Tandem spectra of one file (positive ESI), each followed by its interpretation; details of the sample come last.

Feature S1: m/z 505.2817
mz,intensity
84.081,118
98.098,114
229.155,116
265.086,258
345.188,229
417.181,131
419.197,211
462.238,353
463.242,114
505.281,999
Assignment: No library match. No confident formula. Fragments with one fitting formula: 84.081 C5H10N+. Often a marker: 84.081 (lysine or pipecolate immonium); isomers are possible. It comes off at 155 s.

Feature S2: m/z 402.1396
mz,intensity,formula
85.029,920,C4H5O2+
87.008,248,C3H3O3+
97.029,487,C5H5O2+
105.018,555,C3H5O4+
108.046,195,
109.029,452,C6H5O2+
127.039,999,C6H7O3+
145.050,390,C6H9O4+
159.029,334,C6H7O5+
227.017,245,
Assignment: C17H24NO10+; most likely C17H20O10 as [M+NH4]+. No structure assigned. It comes off at 157 s.

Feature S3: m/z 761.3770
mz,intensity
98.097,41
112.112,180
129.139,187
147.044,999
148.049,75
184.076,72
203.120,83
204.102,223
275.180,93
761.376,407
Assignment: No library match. No confident formula. Fragments with one fitting formula: 129.139 C7H17N2+, 112.112 C7H14N+. It comes off at 157 s.

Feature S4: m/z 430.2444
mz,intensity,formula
81.070,81,C6H9+
99.044,80,C5H7O2+
102.093,86,
115.039,113,C5H7O3+ from *C(=O)CCC(=O)OC
123.117,238,C9H15+
147.081,131,C10H11O+
159.065,285,C7H11O4+ from *CCOC(=O)CCC(=O)OC
216.123,999,C10H18NO4+
217.130,130,
430.243,320,C21H36NO8+ (precursor)
Assignment: [M+H]+ of C21H35NO8, probably COC(=O)CCC(=O)OCCN1C(C)(C)CC(OC(=O)CCC(=O)OC)CC1(C)C. Likely class: Carboxylic acids and derivatives. It comes off at 156 s.
Candidates for C21H35NO8 [M+H]+, with the chance of each: COC(=O)CCC(=O)OCCN1C(C)(C)CC(OC(=O)CCC(=O)OC)CC1(C)C, p=77%; other, p=23%

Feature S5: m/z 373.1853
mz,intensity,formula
85.029,126,C4H5O2+
127.040,137,
166.052,211,
167.072,118,
185.045,188,C8H9O5+
194.048,218,
211.131,737,C10H20NaO3+
212.137,120,
326.974,134,
373.185,999,C16H30NaO8+ (precursor)
Assignment: Best ion formula, uncertain: C16H30NaO8+. It comes off at 157 s.

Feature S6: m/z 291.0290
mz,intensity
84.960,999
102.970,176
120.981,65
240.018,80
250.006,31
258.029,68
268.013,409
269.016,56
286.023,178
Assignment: Reads as calcium adduct ion (CaC11H11N2O5+). It comes off at 154 s.

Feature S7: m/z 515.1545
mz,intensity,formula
140.069,47,
217.051,22,
232.071,237,C11H13NaO4+•
232.930,18,
233.081,90,C13H13O4+
305.063,114,C13H14NaO7+
306.071,23,
333.726,18,
353.070,74,
515.155,999,C24H28NaO11+ (precursor)
Assignment: C24H28NaO11+; most likely C24H28O11 as [M+Na]+. No structure assigned. It comes off at 157 s.
Candidates for C24H28O11 [M+Na]+, with the chance of each: COc1cc(C=CCO)cc(OC)c1OC1OC(COC(=O)c2ccc(O)cc2)C(O)C(O)C1O (in silico), p=22%; other, p=78%

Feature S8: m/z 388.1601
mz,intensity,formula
85.029,114,C4H5O2+
97.030,105,
105.018,188,C3H5O4+
105.070,999,C8H9+
106.074,89,
121.066,31,
127.040,127,
145.052,91,
166.052,131,
167.072,38,
Assignment: C17H26NO9+; most likely C17H22O9 as [M+NH4]+. No structure assigned. Likely class: Organooxygen compounds. This scan alone may not settle the call. It comes off at 156 s.
Candidates for C17H22O9 [M+NH4]+, with the chance of each: O=C(O)CC(=O)OCC1OC(OCCc2ccccc2)C(O)C(O)C1O (in silico), p=15%; other, p=85%

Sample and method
Organism or sample type: Zea mays
MS platform: Q-Exactive
Preparation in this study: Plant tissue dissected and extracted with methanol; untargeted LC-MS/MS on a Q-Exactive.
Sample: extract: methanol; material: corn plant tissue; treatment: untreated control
Dataset: Corn-Bacillus Interaction V
Tags: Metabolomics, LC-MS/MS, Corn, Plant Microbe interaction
